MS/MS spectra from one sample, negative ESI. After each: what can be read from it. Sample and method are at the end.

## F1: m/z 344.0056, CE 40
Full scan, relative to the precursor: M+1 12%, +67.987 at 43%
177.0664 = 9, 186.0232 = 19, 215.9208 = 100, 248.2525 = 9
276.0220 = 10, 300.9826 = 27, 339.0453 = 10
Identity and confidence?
Tentative formulas, best first: C7H12N3O9P2- 0.54. Top candidate: [M-H]- of C7H13N3O9P2. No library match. Elutes at 216 s.

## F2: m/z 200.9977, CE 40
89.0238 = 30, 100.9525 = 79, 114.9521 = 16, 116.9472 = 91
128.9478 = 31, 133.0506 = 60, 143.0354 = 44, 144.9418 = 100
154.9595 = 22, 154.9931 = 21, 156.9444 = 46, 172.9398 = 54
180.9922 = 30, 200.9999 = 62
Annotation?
Reads as inorganic or metal-containing ion. Estimated probability 0.80. The spectrum may be mixed. Elutes at 218 s.

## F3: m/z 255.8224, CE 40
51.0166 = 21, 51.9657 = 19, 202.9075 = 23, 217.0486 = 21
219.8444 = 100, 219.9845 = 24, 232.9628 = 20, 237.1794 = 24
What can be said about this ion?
Reads as inorganic or metal-containing ion. Estimated probability 0.65. The spectrum may be mixed. Elutes at 221 s.

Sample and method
Source: Triticum aestivum
Instrument: Thermo Q Exactive HF-X Orbitrap
Study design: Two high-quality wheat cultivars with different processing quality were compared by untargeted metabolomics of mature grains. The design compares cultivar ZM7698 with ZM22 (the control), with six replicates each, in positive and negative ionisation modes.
Extract: 80% methanol
Method: negative polarity, C18
Strain: Zhengmai 7698
Material: grain
Sample metadata: cultivar: ZM7698
Dataset: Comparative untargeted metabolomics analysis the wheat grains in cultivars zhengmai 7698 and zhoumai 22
